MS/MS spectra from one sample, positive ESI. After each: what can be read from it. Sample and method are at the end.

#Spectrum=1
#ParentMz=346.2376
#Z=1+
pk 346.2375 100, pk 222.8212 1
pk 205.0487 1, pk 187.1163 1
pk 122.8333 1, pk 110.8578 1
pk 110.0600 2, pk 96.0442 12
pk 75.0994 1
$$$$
Best ion formula, uncertain: C21H32NO3+. Confidence 0.85. Elutes at 180 s.
Candidates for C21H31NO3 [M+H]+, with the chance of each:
5-(3,4-dimethoxyphenyl)-3-(heptylamino)cyclohex-2-en-1-one, CCCCCCCNC1=CC(=O)CC(c2ccc(OC)c(OC)c2)C1 42%
pyridin-2-ylmethyl (E)-2-(3-oxobutyl)undec-2-enoate, CCCCCCCCC=C(CCC(C)=O)C(=O)OCc1ccccn1 5%
none of these 53%
Assigned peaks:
96.0442: C5H6NO+
110.0600: C6H8NO+
346.2375: C21H32NO3+ (precursor)

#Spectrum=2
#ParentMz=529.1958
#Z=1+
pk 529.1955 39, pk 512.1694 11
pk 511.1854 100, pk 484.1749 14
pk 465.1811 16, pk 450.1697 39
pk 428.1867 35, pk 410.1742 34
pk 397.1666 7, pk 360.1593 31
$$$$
Likely formula C30H28N2O7 ([M+H]+, ion C30H29N2O7+). Confidence 0.72. Elutes at 220 s.
Assigned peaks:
360.1593: C23H22NO3+ loss of C7H7NO4
410.1742: C27H24NO3+ loss of C3H5NO4
428.1867: C27H26NO4+ loss of C3H3NO3
450.1697: C29H24NO4+ loss of CH5NO3
465.1811: C29H25N2O4+ loss of CH2O2 + H2O
484.1749: C29H26NO6+ loss of CH3NO
511.1854: C30H27N2O6+ loss of H2O
512.1694: C30H26NO7+ loss of NH3
529.1955: C30H29N2O7+ (precursor)

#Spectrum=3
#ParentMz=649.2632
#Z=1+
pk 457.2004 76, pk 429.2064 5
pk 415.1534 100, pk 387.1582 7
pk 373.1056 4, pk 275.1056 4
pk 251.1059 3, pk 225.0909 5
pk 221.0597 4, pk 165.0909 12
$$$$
Best ion formula, uncertain: C36H41O11+. Confidence 0.63. Elutes at 226 s.
Assigned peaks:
165.0909: C10H13O2+
225.0909: C15H13O2+
387.1582: C25H23O4+
415.1534: C26H23O5+
429.2064: C28H29O4+
457.2004: C29H29O5+ loss of C7H12O6

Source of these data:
Sample origin: Homo sapiens
MS platform: Q Exactive
This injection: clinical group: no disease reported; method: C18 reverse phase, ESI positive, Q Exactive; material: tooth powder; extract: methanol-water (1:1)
Project: phase2 1000 teeth
Tags: Teeth, Stains
Repository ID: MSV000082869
